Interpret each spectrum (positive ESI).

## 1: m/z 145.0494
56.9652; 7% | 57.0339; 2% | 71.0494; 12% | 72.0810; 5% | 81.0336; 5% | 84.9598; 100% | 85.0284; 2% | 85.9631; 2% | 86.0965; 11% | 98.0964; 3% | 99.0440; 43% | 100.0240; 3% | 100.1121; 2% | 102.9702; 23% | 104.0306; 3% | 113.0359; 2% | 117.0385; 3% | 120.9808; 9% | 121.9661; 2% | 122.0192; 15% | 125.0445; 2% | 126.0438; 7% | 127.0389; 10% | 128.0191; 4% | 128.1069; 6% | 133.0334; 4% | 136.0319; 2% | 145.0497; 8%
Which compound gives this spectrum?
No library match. No confident formula. Losses from the precursor: CH2O2 to 99.0440, C2H2O3 to 71.0494. By mass alone: 71.0494 C4H7O+. Eluted at 44 s.

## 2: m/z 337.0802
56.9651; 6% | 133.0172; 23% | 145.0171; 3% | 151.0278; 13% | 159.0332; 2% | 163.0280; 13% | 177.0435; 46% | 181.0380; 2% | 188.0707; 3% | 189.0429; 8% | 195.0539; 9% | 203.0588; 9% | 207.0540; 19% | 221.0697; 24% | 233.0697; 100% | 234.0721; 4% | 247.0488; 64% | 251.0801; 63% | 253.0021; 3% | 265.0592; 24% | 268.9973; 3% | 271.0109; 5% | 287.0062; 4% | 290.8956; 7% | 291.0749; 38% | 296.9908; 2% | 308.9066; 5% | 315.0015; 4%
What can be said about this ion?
Likely metal adduct ion. Eluted at 44 s.

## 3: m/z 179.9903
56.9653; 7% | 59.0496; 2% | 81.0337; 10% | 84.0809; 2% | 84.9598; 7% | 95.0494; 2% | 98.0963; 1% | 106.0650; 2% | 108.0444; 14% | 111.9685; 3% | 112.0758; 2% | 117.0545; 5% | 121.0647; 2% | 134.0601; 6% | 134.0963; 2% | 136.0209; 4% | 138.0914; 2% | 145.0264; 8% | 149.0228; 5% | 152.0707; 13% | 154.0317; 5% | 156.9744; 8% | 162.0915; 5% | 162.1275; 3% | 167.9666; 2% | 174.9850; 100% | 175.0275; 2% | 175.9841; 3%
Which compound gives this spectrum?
Likely inorganic or metal-containing ion. This scan alone may not settle the call. Eluted at 45 s.

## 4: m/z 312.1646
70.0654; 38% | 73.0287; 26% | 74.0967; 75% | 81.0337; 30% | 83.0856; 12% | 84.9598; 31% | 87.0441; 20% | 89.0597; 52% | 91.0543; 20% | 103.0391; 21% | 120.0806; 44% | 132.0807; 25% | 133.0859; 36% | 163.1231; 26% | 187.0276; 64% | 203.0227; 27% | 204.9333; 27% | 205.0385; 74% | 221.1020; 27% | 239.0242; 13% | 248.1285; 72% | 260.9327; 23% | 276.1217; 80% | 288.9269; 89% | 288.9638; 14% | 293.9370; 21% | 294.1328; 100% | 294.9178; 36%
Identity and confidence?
Ion formula probably C12H26NO8+. This spectrum alone may not be enough to confirm it. Eluted at 45 s.
Annotated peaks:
- 221.1020: C9H17O6+ (loss of C3H9NO2)
- 103.0391: C4H7O3+
- 91.0543: C7H7+
- 89.0597: C4H9O2+
- 87.0441: C4H7O2+
- 83.0856: C6H11+
- 81.0337: C5H5O+
- 73.0287: C3H5O2+

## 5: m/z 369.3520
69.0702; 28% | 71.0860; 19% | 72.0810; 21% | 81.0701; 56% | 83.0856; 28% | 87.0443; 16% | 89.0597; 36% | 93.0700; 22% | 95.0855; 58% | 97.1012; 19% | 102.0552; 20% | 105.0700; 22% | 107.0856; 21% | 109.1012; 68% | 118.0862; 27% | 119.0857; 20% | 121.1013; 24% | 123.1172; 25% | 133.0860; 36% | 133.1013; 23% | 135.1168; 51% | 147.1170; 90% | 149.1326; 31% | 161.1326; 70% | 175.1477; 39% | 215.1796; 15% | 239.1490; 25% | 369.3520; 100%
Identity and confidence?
[M+H-2H2O]+ of C27H48O2; a weak lead is 5-beta-cholestan-3-beta,6-beta-diol, CC(C)CCCC(C)C1CCC2C3CC(O)C4CC(O)CCC4(C)C3CCC12C or something close to it. Likely class: Steroids and steroid derivatives. Eluted at 46 s.
Annotated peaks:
- 369.3520: precursor
- 215.1796: C16H23+
- 175.1477: C13H19+
- 161.1326: C12H17+
- 149.1326: C11H17+
- 147.1170: C11H15+
- 135.1168: C10H15+
- 123.1172: C9H15+
- 121.1013: C9H13+
- 119.0857: C9H11+
- 109.1012: C8H13+
- 107.0856: C8H11+
- 105.0700: C8H9+
- 97.1012: C7H13+
- 95.0855: C7H11+
- 93.0700: C7H9+
- 83.0856: C6H11+
- 81.0701: C6H9+
- 71.0860: C5H11+
- 69.0702: C5H9+

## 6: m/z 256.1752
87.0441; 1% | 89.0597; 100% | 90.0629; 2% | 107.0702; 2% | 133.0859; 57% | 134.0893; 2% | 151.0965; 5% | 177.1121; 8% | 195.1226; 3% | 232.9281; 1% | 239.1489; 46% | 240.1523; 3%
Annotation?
[M+NH4]+ of C10H22O6; probably pentaethylene glycol, OCCOCCOCCOCCOCCO or a near isomer. Likely class: Organooxygen compounds. Eluted at 46 s.
Ranked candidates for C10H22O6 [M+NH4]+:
- pentaethylene glycol, OCCOCCOCCOCCOCCO, p=0.46
- not listed, p=0.54
Annotated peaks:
- 239.1489: C10H23O6+ (loss of NH3)
- 177.1121: C8H17O4+ (loss of C2H9NO2)
- 151.0965: C6H15O4+
- 89.0597: C4H9O2+

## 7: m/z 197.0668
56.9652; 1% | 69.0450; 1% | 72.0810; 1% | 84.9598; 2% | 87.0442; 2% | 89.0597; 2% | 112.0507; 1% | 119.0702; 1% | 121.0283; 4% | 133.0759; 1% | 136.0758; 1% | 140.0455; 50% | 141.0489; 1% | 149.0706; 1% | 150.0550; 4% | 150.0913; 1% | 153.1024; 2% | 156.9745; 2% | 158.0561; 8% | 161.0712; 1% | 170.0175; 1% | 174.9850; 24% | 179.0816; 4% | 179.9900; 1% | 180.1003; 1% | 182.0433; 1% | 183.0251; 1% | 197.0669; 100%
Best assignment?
[M+H]+ of C7H8N4O3; best candidate, uncertain: 1,7-dimethyluric acid, Cn1c(=O)[nH]c2[nH]c(=O)n(C)c2c1=O. Likely class: Imidazopyrimidines. Eluted at 46 s.
Ranked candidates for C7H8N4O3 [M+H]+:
- 1,7-dimethyluric acid, Cn1c(=O)[nH]c2[nH]c(=O)n(C)c2c1=O, p=0.54
- 1,9-dimethyluric acid, Cn1c(=O)[nH]c2c([nH]c(=O)n2C)c1=O, p=0.04
- 1,3-dimethyluric acid, Cn1c(=O)c2[nH]c(=O)[nH]c2n(C)c1=O, p=0.03
- not listed, p=0.39
Annotated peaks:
- 197.0669: precursor
- 158.0561: C5H8N3O3+ (loss of C2HN)
- 140.0455: C5H6N3O2+ (loss of C2H3NO)
- 87.0442: C4H7O2+

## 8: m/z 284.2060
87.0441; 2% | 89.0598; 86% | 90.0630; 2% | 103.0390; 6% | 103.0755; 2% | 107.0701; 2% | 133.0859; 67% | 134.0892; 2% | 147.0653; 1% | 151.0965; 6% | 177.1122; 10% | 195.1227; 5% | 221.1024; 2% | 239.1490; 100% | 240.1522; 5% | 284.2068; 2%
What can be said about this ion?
[M+NH4]+ of C12H26O6; best candidate, uncertain: 3,6,9,12,15-Pentaoxaheptadecan-1-ol, CCOCCOCCOCCOCCOCCO. Likely class: Organooxygen compounds. Eluted at 47 s.
Ranked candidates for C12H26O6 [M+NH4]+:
- 3,6,9,12,15-Pentaoxaheptadecan-1-ol, CCOCCOCCOCCOCCOCCO, p=0.55
- not listed, p=0.45
Annotated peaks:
- 284.2068: precursor
- 239.1490: C10H23O6+ (loss of C2H7N)
- 195.1227: C8H19O5+ (loss of C4H11NO)
- 151.0965: C6H15O4+
- 103.0390: C4H7O3+
- 89.0598: C4H9O2+

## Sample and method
Sample origin: Homo sapiens
MS platform: Q Exactive
Study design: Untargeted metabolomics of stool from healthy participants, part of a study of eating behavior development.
Clinical group: healthy
Extract: ethanol-water (9:1)
Material: stool
Method: C18 RP-UHPLC, Q Exactive, positive mode
Project: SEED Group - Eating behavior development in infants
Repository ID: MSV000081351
